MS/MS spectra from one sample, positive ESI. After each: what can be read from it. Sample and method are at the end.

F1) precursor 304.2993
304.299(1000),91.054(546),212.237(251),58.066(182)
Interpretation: [M]+ of C21H38N; probably Benzododecinium, CCCCCCCCCCCC[N+](C)(C)Cc1ccccc1 or a near isomer. Class: Benzene and substituted derivatives. Eluted at 4.3 min.
Peaks: m/z 58.066 C3H8N+; m/z 91.054 C7H7+; m/z 212.237 C14H30N+ loss of C7H8; m/z 304.299 C21H38N+ precursor
Chance of each structure for C21H38N [M]+: Benzododecinium, CCCCCCCCCCCC[N+](C)(C)Cc1ccccc1: 0.70; not listed: 0.30

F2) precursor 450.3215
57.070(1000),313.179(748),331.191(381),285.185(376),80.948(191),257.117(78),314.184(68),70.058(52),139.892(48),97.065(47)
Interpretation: Ion C26H44NO5+, likely [M+NH4]+ of C26H40O5; structure open. Much of the strong signal is not assigned to this ion. Eluted at 4.3 min.

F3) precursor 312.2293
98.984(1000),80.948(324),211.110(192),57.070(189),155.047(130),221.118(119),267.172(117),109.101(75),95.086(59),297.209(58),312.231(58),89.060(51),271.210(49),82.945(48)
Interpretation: Ion C14H35NO4P+, likely [M+NH4]+ of C14H31O4P; structure open. Class: Organic phosphoric acids and derivatives. Eluted at 4.3 min.
Peaks: m/z 57.070 C4H9+; m/z 95.086 C7H11+; m/z 98.984 H4O4P+; m/z 109.101 C8H13+; m/z 155.047 C4H12O4P+; m/z 211.110 C8H20O4P+; m/z 267.172 C12H28O4P+ loss of C2H7N; m/z 312.231 C14H35NO4P+ precursor

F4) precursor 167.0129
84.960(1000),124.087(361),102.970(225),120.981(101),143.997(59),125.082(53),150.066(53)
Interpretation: Probably not a sample metabolite as such: calcium adduct ion, CaC5H7N2O2+. Eluted at 4.4 min.

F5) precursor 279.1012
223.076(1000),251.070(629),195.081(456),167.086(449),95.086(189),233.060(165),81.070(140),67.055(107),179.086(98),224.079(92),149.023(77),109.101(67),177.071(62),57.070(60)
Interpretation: Ion C18H15O3+, likely [M+H]+ of C18H14O3; structure open. Eluted at 4.4 min.
Peaks: m/z 67.055 C5H7+; m/z 81.070 C6H9+; m/z 149.023 C8H5O3+; m/z 167.086 C13H11+; m/z 177.071 C14H9+; m/z 179.086 C14H11+; m/z 195.081 C14H11O+ loss of C4H4O2; m/z 223.076 C15H11O2+ loss of C3H4O; m/z 233.060 C16H9O2+ loss of C2H6O; m/z 251.070 C16H11O3+ loss of C2H4
Chance of each structure: 2-ethoxy-3-phenylnaphthalene-1,4-dione, CCOC1=C(c2ccccc2)C(=O)c2ccccc2C1=O as [M+H]+: 0.49; 2-ethoxy-6-phenylnaphthalene-1,4-dione, CCOC1=CC(=O)c2cc(-c3ccccc3)ccc2C1=O as [M+H]+: 0.07; ethyl 2-[3-(2-hydroxyphenyl)prop-2-enoyl]benzoate, CCOC(=O)c1ccccc1C(=O)C=Cc1ccccc1O as [M+H-H2O]+: 0.04; CCOC1=C(c2ccccc2)C(=O)C(=O)c2ccccc21 as [M+H]+ (in silico): 0.03; not listed: 0.37

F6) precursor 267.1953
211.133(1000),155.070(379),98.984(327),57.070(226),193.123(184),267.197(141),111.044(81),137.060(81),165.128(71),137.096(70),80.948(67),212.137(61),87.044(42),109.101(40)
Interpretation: Ion C16H27O3+, likely [M+H]+ of C16H26O3; structure open. Eluted at 4.4 min.
Peaks: m/z 57.070 C4H9+; m/z 87.044 C4H7O2+; m/z 109.101 C8H13+; m/z 111.044 C6H7O2+; m/z 137.060 C8H9O2+; m/z 137.096 C9H13O+; m/z 155.070 C8H11O3+; m/z 165.128 C11H17O+; m/z 193.123 C12H17O2+ loss of C4H10O; m/z 211.133 C12H19O3+ loss of C4H8; m/z 267.197 C16H27O3+ precursor

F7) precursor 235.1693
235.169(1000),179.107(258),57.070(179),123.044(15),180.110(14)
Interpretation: [M+H]+ of C15H22O2, probably 3,5-Ditert-butyl-4-hydroxybenzaldehyde, CC(C)(C)c1cc(C=O)cc(C(C)(C)C)c1O. Eluted at 4.4 min.
Peaks: m/z 57.070 C4H9+ (piece *C(C)(C)C); m/z 123.044 C7H7O2+; m/z 179.107 C11H15O2+ (piece *c1cc(C=O)cc(C(C)(C)C)c1O); m/z 235.169 C15H23O2+ precursor
Chance of each structure for C15H22O2 [M+H]+: 3,5-Ditert-butyl-4-hydroxybenzaldehyde, CC(C)(C)c1cc(C=O)cc(C(C)(C)C)c1O: 0.88; 3,5-Di-tert-butylsalicylaldehyde, CC(C)(C)c1cc(C=O)c(O)c(C(C)(C)C)c1: 0.06; not listed: 0.06

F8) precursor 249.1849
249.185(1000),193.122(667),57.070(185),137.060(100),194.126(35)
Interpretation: [M+H]+ of C16H24O2, probably 3',5'-Bis(tert-butyl)-4'-hydroxyacetophenone, CC(=O)c1cc(C(C)(C)C)c(O)c(C(C)(C)C)c1. Eluted at 4.4 min.
Peaks: m/z 57.070 C4H9+ (piece *C(C)(C)C); m/z 137.060 C8H9O2+; m/z 193.122 C12H17O2+ (piece *c1cc(C(C)=O)cc(C(C)(C)C)c1O); m/z 249.185 C16H25O2+ precursor
Chance of each structure for C16H24O2 [M+H]+: 3',5'-Bis(tert-butyl)-4'-hydroxyacetophenone, CC(=O)c1cc(C(C)(C)C)c(O)c(C(C)(C)C)c1: 0.76; 1-(3,5-ditert-butyl-2-hydroxyphenyl)ethanone, CC(=O)c1cc(C(C)(C)C)cc(C(C)(C)C)c1O: 0.03; 7-tert-butyl-2,2,8-trimethyl-3,4-dihydrochromen-6-ol, Cc1c2c(cc(O)c1C(C)(C)C)CCC(C)(C)O2: 0.03; not listed: 0.18

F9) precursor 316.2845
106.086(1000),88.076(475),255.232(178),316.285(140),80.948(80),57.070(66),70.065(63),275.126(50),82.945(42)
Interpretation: [M+H]+ of C18H37NO3; probably N,N-bis(2-hydroxyethyl)tetradecanamide, CCCCCCCCCCCCCC(=O)N(CCO)CCO or a near isomer. Class: Fatty Acyls. Eluted at 4.4 min.
Peaks: m/z 57.070 C4H9+; m/z 70.065 C4H8N+; m/z 88.076 C4H10NO+; m/z 106.086 C4H12NO2+; m/z 255.232 C16H31O2+ loss of C2H7NO; m/z 316.285 C18H38NO3+ precursor
Chance of each structure for C18H37NO3 [M+H]+: N,N-bis(2-hydroxyethyl)tetradecanamide, CCCCCCCCCCCCCC(=O)N(CCO)CCO: 0.72; not listed: 0.28

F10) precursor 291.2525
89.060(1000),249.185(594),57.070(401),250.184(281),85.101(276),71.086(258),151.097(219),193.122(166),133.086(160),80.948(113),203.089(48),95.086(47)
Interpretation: [M+H]+ of C16H34O4; a weak lead is 2-[2-(2-decoxyethoxy)ethoxy]ethanol, CCCCCCCCCCOCCOCCOCCO or something close to it. Class: Organooxygen compounds. Eluted at 4.4 min.
Peaks: m/z 57.070 C4H9+; m/z 71.086 C5H11+; m/z 85.101 C6H13+; m/z 95.086 C7H11+; m/z 151.097 C6H15O4+
Chance of each structure for C16H34O4 [M+H]+: 2-[2-(2-decoxyethoxy)ethoxy]ethanol, CCCCCCCCCCOCCOCCOCCO: 0.64; not listed: 0.36

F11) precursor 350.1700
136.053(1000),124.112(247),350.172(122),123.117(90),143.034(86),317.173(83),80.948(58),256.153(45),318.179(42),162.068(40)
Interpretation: Fragments with one fitting formula: 124.112 C8H14N+, 123.117 C9H15+. Tentative formulas, best first: C17H24N3O5+ (88% of fragment height). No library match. Eluted at 4.4 min.

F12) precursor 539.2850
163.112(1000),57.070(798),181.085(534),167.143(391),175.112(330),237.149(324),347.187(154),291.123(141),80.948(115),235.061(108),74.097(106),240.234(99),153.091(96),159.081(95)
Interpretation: Fragments with one fitting formula: 167.143 C11H19O+, 74.097 C4H12N+, 57.070 C4H9+. Formula: undetermined. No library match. Eluted at 4.4 min.

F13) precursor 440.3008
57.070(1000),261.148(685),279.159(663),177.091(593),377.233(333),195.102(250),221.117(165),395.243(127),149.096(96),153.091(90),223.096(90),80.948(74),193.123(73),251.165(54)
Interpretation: Ion C24H42NO6+, likely [M+NH4]+ of C24H38O6; structure open. Eluted at 4.4 min.
Peaks: m/z 57.070 C4H9+; m/z 149.096 C10H13O+; m/z 153.091 C9H13O2+; m/z 177.091 C11H13O2+; m/z 193.123 C12H17O2+; m/z 195.102 C11H15O3+; m/z 221.117 C13H17O3+; m/z 223.096 C12H15O4+; m/z 251.165 C15H23O3+; m/z 279.159 C16H23O4+; m/z 377.233 C22H33O5+ loss of C2H9NO; m/z 395.243 C22H35O6+ loss of C2H7N

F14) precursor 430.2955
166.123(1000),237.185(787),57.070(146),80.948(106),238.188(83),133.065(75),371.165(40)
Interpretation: Best ion formula, uncertain: C26H40NO4+. Another ion of the same compound would help confirm this. Eluted at 4.4 min.
Peaks: m/z 57.070 C4H9+; m/z 133.065 C9H9O+; m/z 166.123 C10H16NO+; m/z 237.185 C15H25O2+

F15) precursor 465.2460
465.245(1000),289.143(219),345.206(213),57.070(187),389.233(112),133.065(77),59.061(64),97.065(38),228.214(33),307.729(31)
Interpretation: Fragments with one fitting formula: 97.065 C6H9O+, 59.061 C2H7N2+, 57.070 C4H9+. Formula: undetermined. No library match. Eluted at 4.4 min.

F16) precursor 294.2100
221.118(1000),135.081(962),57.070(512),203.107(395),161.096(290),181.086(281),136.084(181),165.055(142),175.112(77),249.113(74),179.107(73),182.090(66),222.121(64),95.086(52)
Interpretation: Fragments with one fitting formula: 57.070 C4H9+. Formula: undetermined. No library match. Eluted at 4.5 min.

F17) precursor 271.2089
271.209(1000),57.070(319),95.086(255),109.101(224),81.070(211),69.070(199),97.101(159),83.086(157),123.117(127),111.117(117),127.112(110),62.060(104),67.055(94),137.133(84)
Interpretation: Fragments with one fitting formula: 137.133 C10H17+, 123.117 C9H15+, 111.117 C8H15+, 109.101 C8H13+, 97.101 C7H13+, 95.086 C7H11+, 83.086 C6H11+, 81.070 C6H9+, 69.070 C5H9+, 67.055 C5H7+, 62.060 C2H8NO+, 57.070 C4H9+. Formula: undetermined. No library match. Eluted at 4.5 min.

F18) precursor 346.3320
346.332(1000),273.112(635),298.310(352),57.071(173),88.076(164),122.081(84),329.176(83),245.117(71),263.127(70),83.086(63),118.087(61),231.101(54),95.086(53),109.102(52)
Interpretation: Best ion formula, uncertain: C20H44NO3+. Eluted at 4.5 min.

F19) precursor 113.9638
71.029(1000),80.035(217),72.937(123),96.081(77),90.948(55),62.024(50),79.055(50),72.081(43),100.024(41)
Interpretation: Formula: undetermined. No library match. Eluted at 4.5 min.

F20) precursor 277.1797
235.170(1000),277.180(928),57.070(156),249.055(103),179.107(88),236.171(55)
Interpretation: Ion C17H25O3+, likely [M+H]+ of C17H24O3; structure open. Eluted at 4.5 min.
Peaks: m/z 57.070 C4H9+; m/z 179.107 C11H15O2+ loss of C6H10O; m/z 235.170 C15H23O2+ loss of C2H2O; m/z 277.180 C17H25O3+ precursor
Chance of each structure for C17H24O3 [M+H]+: (2,6-ditert-butyl-4-formylphenyl) acetate, CC(=O)Oc1c(C(C)(C)C)cc(C=O)cc1C(C)(C)C: 0.37; (3,6-ditert-butyl-2-formylphenyl) acetate, CC(=O)Oc1c(C(C)(C)C)ccc(C(C)(C)C)c1C=O: 0.05; (2,4-ditert-butyl-6-formylphenyl) acetate, CC(=O)Oc1c(C=O)cc(C(C)(C)C)cc1C(C)(C)C: 0.04; not listed: 0.54

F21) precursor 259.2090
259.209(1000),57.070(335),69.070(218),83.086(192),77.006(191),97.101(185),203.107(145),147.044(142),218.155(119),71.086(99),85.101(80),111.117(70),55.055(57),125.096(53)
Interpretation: Best ion formula, uncertain: C15H31OS+. Eluted at 4.5 min.
Peaks: m/z 55.055 C4H7+; m/z 57.070 C4H9+; m/z 69.070 C5H9+; m/z 71.086 C5H11+; m/z 77.006 C2H5OS+; m/z 83.086 C6H11+; m/z 85.101 C6H13+; m/z 97.101 C7H13+; m/z 111.117 C8H15+; m/z 125.096 C8H13O+; m/z 259.209 C15H31OS+ precursor

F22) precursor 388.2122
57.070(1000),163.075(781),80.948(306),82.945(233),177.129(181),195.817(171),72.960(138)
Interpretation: Best ion formula, uncertain: C22H30NO5+. Eluted at 4.5 min.
Peaks: m/z 57.070 C4H9+; m/z 163.075 C10H11O2+; m/z 177.129 C12H17O+

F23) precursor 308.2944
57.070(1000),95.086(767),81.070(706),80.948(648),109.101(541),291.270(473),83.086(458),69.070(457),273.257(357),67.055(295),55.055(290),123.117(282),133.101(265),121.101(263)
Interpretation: Ion C20H38NO+, likely [M+H]+ of C20H37NO; structure open. Eluted at 4.6 min.
Peaks: m/z 55.055 C4H7+; m/z 57.070 C4H9+; m/z 67.055 C5H7+; m/z 69.070 C5H9+; m/z 81.070 C6H9+; m/z 83.086 C6H11+; m/z 95.086 C7H11+; m/z 109.101 C8H13+; m/z 121.101 C9H13+; m/z 123.117 C9H15+; m/z 133.101 C10H13+; m/z 273.257 C20H33+ loss of H2O + NH3; m/z 291.270 C20H35O+ loss of NH3

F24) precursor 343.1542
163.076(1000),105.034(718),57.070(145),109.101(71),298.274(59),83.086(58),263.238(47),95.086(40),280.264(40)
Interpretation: Tentatively Di(propylene glycol) dibenzoate, CC(COCC(C)OC(=O)c1ccccc1)OC(=O)c1ccccc1 (C20H22O5, [M+H]+). Class: Benzene and substituted derivatives. Eluted at 4.6 min.
Peaks: m/z 57.070 C4H9+; m/z 83.086 C6H11+; m/z 95.086 C7H11+; m/z 105.034 C7H5O+; m/z 109.101 C8H13+; m/z 163.076 C10H11O2+
Chance of each structure for C20H22O5 [M+H]+: Di(propylene glycol) dibenzoate, CC(COCC(C)OC(=O)c1ccccc1)OC(=O)c1ccccc1: 0.58; 2-(2-benzoyloxypropoxy)propyl benzoate, CC(COC(=O)c1ccccc1)OCC(C)OC(=O)c1ccccc1: 0.11; 3-(3-benzoyloxypropoxy)propyl benzoate, O=C(OCCCOCCCOC(=O)c1ccccc1)c1ccccc1: 0.10; 2-(1-benzoyloxypropan-2-yloxy)propyl benzoate, CC(COC(=O)c1ccccc1)OC(C)COC(=O)c1ccccc1: 0.09; not listed: 0.12

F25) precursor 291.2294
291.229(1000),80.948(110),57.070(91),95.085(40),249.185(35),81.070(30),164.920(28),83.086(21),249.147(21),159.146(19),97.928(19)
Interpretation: Best ion formula, uncertain: C17H32NaO2+. Another ion of the same compound would help confirm this. Eluted at 4.6 min.

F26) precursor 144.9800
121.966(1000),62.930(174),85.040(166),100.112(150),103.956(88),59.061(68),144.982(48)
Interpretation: Formula: undetermined. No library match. Eluted at 4.6 min.

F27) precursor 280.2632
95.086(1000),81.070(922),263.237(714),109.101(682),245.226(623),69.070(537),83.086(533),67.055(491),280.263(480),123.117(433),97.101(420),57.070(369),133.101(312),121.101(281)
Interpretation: Tentatively the lipid FA 18:2 amide (C18H33NO, [M+H]+). Eluted at 4.6 min.
Peaks: m/z 57.070 C4H9+; m/z 67.055 C5H7+; m/z 69.070 C5H9+; m/z 81.070 C6H9+; m/z 83.086 C6H11+; m/z 95.086 C7H11+; m/z 97.101 C7H13+; m/z 109.101 C8H13+; m/z 121.101 C9H13+; m/z 123.117 C9H15+; m/z 133.101 C10H13+; m/z 245.226 C18H29+ loss of H2O + NH3; m/z 263.237 C18H31O+ loss of NH3; m/z 280.263 C18H34NO+ precursor

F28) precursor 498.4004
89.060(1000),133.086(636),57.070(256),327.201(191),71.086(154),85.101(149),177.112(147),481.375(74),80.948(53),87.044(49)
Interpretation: [M+NH4]+ of C25H52O8; a weak lead is CCCCCCCCCCCOCCOCCOCCOCCOCCOCCOCCO or something close to it. Class: Organooxygen compounds. Eluted at 4.6 min.
Peaks: m/z 57.070 C4H9+; m/z 71.086 C5H11+; m/z 85.101 C6H13+; m/z 87.044 C4H7O2+; m/z 89.060 C4H9O2+; m/z 133.086 C6H13O3+; m/z 177.112 C8H17O4+; m/z 327.201 C14H31O8+; m/z 481.375 C25H53O8+ loss of NH3
Chance of each structure for C25H52O8 [M+NH4]+: CCCCCCCCCCCOCCOCCOCCOCCOCCOCCOCCO: 0.70; not listed: 0.30

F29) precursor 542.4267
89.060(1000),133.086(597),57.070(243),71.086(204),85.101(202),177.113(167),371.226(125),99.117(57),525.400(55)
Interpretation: [M+NH4]+ of C27H56O9; a weak lead is CCCCCCCCCCCOCCOCCOCCOCCOCCOCCOCCOCCO or something close to it. Eluted at 4.6 min.
Peaks: m/z 57.070 C4H9+; m/z 71.086 C5H11+; m/z 85.101 C6H13+; m/z 89.060 C4H9O2+; m/z 99.117 C7H15+; m/z 133.086 C6H13O3+; m/z 177.113 C8H17O4+; m/z 525.400 C27H57O9+ loss of NH3
Chance of each structure for C27H56O9 [M+NH4]+: CCCCCCCCCCCOCCOCCOCCOCCOCCOCCOCCOCCO: 0.61; not listed: 0.39

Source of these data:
Source given for the study: environmental samples
Acquired on: Q Exactive
Preparation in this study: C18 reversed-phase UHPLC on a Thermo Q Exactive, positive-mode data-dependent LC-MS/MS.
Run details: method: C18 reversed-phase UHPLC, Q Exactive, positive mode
Data set: EMP 500 Metabolomics
